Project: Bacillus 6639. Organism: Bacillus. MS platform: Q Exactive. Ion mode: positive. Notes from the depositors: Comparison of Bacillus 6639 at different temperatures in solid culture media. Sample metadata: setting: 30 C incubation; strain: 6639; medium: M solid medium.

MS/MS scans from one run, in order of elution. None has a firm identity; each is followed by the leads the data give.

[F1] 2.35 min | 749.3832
749.3821	100	C32H54N8NaO11+ (precursor)
537.2305	19
650.3132	16
491.2245	13
732.3617	6
408.1868	6
732.8392	4
595.1202	4
129.1021	4	C6H13N2O+
157.1632	3
160.8363	3
207.1350	3
86.0966	3	C5H12N+
192.9653	3
219.7925	3
What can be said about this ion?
Likely formula C32H54N8O11 ([M+Na]+, ion C32H54N8NaO11+). Another ion of the same compound would help confirm this.

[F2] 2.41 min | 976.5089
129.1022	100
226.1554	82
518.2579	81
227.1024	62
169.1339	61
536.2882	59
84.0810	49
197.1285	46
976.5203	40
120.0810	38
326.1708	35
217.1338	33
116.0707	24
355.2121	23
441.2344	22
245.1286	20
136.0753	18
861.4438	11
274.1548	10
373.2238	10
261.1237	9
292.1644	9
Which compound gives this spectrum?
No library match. No confident formula. Small ions: 169.1339 C9H17N2O+, 129.1022 C6H13N2O+, 120.0810 C8H10N+, 116.0707 C5H10NO2+, 84.0810 C5H10N+. Possible markers: 120.0810 (phenylalanine immonium), 84.0810 (lysine or pipecolate immonium).

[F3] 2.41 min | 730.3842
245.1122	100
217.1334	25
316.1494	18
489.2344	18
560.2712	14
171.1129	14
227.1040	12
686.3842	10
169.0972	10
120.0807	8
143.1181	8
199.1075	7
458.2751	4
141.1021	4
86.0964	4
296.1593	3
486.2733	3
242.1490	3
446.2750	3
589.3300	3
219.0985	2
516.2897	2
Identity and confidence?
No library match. No confident formula. Small ions: 171.1129 C8H15N2O2+, 169.0972 C8H13N2O2+, 143.1181 C7H15N2O+, 120.0807 C8H10N+.

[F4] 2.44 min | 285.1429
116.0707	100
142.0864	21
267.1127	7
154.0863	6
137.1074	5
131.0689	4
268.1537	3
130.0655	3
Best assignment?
Likely cyclo(L-Trp-L-Pro), O=C1NC(Cc2c[nH]c3ccccc23)C(=O)N2CCCC12 or a close isomer (C16H17N3O2, [M+H]+). The selected precursor is its M+1 isotope peak.

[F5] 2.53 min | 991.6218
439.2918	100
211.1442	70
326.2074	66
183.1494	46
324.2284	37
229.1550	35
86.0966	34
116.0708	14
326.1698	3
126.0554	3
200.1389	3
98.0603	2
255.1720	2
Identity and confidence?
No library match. No confident formula. Small ions: 116.0708 C5H10NO2+, 86.0966 C5H12N+. Possible markers: 86.0966 (leucine or isoleucine immonium).

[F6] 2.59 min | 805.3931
428.2139	100
331.1614	23
226.1192	17	C10H16N3O3+
203.1206	12	C9H19N2OS+
120.0810	12	C8H10N+
575.2843	10
155.1185	9	C8H15N2O+
231.1173	9
195.1128	9
217.1336	5	C13H17N2O+
527.2819	5
216.0975	5	C8H14N3O4+
217.0819	4
126.0551	4	C6H8NO2+
314.1345	4	C13H20N3O6+
805.3872	4	C37H57N8O10S+ (precursor)
323.1738	4
404.1631	3
169.1337	3
313.1499	3
101.0711	3
115.0868	3
Which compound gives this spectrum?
Likely formula C37H56N8O10S ([M+H]+, ion C37H57N8O10S+).

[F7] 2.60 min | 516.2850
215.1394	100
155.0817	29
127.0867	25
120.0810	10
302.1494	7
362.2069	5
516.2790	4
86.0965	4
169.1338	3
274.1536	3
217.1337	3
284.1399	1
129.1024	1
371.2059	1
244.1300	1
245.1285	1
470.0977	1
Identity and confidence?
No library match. Tentative formulas, best first: C31H38N3O4+ (91% of fragment height). Small ions: 155.0817 C7H11N2O2+, 127.0867 C6H11N2O+, 120.0810 C8H10N+.

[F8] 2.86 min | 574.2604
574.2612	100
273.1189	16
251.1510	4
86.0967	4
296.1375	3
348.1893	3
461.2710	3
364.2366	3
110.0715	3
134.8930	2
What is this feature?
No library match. No confident formula. Small ions: 110.0715 C5H8N3+, 86.0967 C5H12N+. Possible markers: 110.0715 (histidine immonium), 86.0967 (leucine or isoleucine immonium).

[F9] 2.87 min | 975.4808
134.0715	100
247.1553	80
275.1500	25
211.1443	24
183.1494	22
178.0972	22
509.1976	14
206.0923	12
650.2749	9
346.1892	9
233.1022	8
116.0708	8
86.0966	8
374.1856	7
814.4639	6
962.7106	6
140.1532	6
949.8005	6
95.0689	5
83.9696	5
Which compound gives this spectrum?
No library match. No confident formula. Small ions: 134.0715 C7H8N3+, 116.0708 C5H10NO2+, 86.0966 C5H12N+.

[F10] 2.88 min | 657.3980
360.1920	100	C19H26N3O4+
263.1390	55	C14H19N2O3+
199.1441	11	C10H19N2O2+
171.1493	10	C9H19N2O+
459.2603	6	C24H35N4O5+
126.0551	6	C6H8NO2+
197.1285	5	C10H17N2O2+
169.1335	5	C9H17N2O+
195.1130	4	C10H15N2O2+
98.0600	4
296.1966	2
167.1179	2
166.0865	2
395.2678	2
120.0806	1
324.1935	1
213.1240	1
280.2020	1
Identity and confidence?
Likely CC(C)C(N)C(=O)NC(C(=O)NC(C(=O)N1CCCC1C(=O)N1CCCC1C(=O)NC(Cc1ccccc1)C(=O)O)C(C)C)C(C)C or a close isomer (C34H52N6O7, [M+H]+). Likely class: Polypeptides.
Ranked candidates for C34H52N6O7 [M+H]+: CC(C)C(N)C(=O)NC(C(=O)NC(C(=O)N1CCCC1C(=O)N1CCCC1C(=O)NC(Cc1ccccc1)C(=O)O)C(C)C)C(C)C 0.72 | not listed 0.28

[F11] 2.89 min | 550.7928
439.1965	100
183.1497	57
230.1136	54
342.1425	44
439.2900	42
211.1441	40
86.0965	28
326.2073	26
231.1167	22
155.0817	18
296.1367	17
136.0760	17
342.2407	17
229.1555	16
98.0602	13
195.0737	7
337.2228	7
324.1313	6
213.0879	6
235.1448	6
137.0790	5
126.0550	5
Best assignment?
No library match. No confident formula. Small ions: 155.0817 C7H11N2O2+, 136.0760 C8H10NO+, 126.0550 C6H8NO2+, 98.0602 C5H8NO+, 86.0965 C5H12N+. Possible markers: 136.0760 (tyrosine immonium), 86.0965 (leucine or isoleucine immonium).

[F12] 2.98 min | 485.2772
201.1387	100	C13H17N2+
132.0808	76	C9H10N+
257.1283	56	C15H17N2O2+
229.1339	43	C14H17N2O+
241.1548	24	C12H21N2O3+
84.0808	22	C5H10N+
229.1546	5	C11H21N2O3+
388.2249	3
485.2802	3	C26H37N4O5+ (precursor)
267.1341	2
308.0426	2
183.7781	2
325.8466	2
383.9192	2
190.0420	2
91.0162	2
Best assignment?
Likely formula C26H36N4O5 ([M+H]+, ion C26H37N4O5+). Likely class: Carboxylic acids and derivatives.

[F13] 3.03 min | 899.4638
855.4359	100	C43H60N8NaO9+ (C2H4O lost)
899.4631	69	C45H64N8NaO10+ (precursor)
404.1561	26
672.9719	7
106.0036	6	C4N3O+
326.9507	6
What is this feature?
Best ion formula, uncertain: C45H64N8NaO10+.
Ranked candidates for C45H64N8O10 [M+Na]+: Spinorphin, CC(C)CC(N)C(=O)NC(C(=O)NC(C(=O)NC(Cc1ccc(O)cc1)C(=O)N1CCCC1C(=O)NC(Cc1c[nH]c2ccccc12)C(=O)NC(C(=O)O)C(C)O)C(C)C)C(C)C 0.22 | not listed 0.78

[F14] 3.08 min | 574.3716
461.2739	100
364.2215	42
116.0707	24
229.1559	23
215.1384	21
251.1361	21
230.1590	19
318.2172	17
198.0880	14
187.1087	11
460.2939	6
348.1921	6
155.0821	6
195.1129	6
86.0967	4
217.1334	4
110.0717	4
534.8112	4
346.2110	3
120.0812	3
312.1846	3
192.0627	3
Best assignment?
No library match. No confident formula. Small ions: 155.0821 C7H11N2O2+, 116.0707 C5H10NO2+.

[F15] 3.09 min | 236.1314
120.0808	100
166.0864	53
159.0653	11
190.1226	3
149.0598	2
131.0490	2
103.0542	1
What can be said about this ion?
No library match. No confident formula.
